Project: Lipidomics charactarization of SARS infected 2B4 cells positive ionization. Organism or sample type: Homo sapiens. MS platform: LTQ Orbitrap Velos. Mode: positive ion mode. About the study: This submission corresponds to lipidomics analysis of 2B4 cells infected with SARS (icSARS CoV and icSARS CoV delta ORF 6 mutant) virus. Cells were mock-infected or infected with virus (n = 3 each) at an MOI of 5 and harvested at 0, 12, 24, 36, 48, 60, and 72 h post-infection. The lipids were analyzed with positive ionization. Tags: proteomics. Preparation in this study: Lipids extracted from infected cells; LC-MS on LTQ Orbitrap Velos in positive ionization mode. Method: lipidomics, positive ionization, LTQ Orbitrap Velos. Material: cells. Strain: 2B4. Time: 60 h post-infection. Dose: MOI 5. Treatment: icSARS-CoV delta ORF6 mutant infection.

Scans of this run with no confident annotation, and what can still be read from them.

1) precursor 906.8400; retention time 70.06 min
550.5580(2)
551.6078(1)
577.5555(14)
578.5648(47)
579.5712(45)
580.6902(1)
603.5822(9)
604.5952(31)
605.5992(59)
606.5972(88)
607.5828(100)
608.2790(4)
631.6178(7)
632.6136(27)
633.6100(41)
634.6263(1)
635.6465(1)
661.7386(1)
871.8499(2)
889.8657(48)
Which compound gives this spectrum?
Ion formula probably C57H112NO6+. This scan alone may not settle the call.

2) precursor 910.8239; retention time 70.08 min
282.9836(6)
578.5378(4)
599.5343(20)
600.5583(44) C36H74NO5+
604.6115(3)
605.6073(5)
606.5818(11) C39H76NO3+
625.5746(20) C39H77O5+
626.5587(44)
627.5905(43) C39H79O5+
628.5803(100) C42H76O3+•
629.5936(3)
631.6475(2)
632.6271(4)
649.5823(5)
650.5752(38)
651.6152(2)
653.6055(15) C41H81O5+
654.5998(37) C40H80NO5+
655.6095(2)
893.7832(3)
Annotation?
Ion formula probably C59H108NO5+. This scan alone may not settle the call.

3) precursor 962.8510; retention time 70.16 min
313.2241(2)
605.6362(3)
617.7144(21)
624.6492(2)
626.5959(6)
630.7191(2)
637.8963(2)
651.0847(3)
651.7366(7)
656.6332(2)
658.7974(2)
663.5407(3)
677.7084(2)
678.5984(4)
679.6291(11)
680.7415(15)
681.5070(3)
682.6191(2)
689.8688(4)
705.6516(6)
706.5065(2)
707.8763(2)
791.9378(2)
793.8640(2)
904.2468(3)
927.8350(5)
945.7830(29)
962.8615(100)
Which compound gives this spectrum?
Ion formula probably C63H112NO5+. Another ion of the same compound would help confirm this.

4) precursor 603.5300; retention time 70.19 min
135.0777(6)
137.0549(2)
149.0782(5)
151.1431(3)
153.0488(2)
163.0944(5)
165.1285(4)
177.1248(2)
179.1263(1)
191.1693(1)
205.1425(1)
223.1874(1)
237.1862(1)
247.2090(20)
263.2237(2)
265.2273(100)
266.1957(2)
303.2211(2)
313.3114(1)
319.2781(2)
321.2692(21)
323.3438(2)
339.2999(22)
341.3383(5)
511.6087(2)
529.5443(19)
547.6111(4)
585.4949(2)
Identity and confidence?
Ion formula probably C39H71O4+. This scan alone may not settle the call. Much of the strong signal is not assigned to this ion.

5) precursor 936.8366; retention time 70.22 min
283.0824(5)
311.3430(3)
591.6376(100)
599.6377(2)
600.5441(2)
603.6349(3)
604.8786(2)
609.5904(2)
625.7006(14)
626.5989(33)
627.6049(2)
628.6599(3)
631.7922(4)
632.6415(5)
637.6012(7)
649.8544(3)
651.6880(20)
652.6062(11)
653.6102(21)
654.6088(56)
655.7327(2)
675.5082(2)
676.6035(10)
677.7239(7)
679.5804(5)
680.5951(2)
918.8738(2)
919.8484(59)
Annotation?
Ion formula probably C61H110NO5+. This scan alone may not settle the call.

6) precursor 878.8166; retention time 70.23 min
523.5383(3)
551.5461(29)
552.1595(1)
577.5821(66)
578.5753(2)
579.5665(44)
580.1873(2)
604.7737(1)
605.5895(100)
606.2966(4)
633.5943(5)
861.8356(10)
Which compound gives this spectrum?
Ion formula probably C55H108NO6+. This scan alone may not settle the call.

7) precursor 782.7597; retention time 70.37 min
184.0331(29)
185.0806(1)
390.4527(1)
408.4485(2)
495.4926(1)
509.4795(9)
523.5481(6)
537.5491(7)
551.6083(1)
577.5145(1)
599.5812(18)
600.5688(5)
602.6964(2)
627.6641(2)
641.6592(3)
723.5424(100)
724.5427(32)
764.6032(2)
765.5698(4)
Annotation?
Ion formula probably C49H100NO5+. This scan alone may not settle the call. Much of the strong signal is not assigned to this ion.

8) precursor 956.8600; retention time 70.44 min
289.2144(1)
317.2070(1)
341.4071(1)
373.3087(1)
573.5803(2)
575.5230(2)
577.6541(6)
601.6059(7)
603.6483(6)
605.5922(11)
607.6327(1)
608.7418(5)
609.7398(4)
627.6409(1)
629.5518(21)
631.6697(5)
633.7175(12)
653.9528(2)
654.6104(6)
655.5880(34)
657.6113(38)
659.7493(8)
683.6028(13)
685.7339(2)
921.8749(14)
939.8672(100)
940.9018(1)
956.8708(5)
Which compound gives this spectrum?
Ion formula probably C61H114NO6+.
